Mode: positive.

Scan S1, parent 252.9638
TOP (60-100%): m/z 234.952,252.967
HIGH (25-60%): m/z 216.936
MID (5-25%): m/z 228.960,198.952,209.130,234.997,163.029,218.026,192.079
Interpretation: Likely inorganic or metal-containing ion. Elutes at 3.7 min.

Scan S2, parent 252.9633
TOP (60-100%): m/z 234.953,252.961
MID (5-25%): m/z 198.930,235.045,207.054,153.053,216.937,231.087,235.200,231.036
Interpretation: Likely inorganic or metal-containing ion. This scan alone may not settle the call. Elutes at 3.8 min.

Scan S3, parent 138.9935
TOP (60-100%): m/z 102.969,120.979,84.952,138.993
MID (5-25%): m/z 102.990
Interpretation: Likely calcium adduct ion: CaCH7O5+. This scan alone may not settle the call. Elutes at 3.8 min.

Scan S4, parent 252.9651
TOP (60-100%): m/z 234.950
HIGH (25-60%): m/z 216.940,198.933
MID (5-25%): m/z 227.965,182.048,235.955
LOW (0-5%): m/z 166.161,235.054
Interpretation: Likely inorganic or metal-containing ion. Elutes at 3.8 min.

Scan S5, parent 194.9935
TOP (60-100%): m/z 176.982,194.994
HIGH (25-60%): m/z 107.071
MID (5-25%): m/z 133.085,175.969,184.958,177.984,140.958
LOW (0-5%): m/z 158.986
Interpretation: Likely inorganic or metal-containing ion. Elutes at 3.5 min.

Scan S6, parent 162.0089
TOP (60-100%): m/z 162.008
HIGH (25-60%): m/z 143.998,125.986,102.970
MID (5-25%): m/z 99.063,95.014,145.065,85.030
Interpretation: Likely inorganic or metal-containing ion. This scan alone may not settle the call. Elutes at 3.6 min.

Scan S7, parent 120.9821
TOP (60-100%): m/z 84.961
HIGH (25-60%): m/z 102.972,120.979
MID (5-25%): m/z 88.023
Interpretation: Likely inorganic or metal-containing ion. This scan alone may not settle the call. Elutes at 3.7 min.

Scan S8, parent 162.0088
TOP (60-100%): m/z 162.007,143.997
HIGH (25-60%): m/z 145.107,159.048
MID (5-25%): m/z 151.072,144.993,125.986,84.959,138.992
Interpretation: Likely inorganic or metal-containing ion. This scan alone may not settle the call. Elutes at 3.6 min.

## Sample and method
Acquired on: maXis
Preparation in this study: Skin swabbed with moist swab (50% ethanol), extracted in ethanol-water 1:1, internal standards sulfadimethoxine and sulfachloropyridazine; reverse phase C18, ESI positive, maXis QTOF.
Run type: pooled QC
Method: C18 reverse phase, ESI positive, maXis
Project: Shiseido skin samples
Tags: skin, beauty products
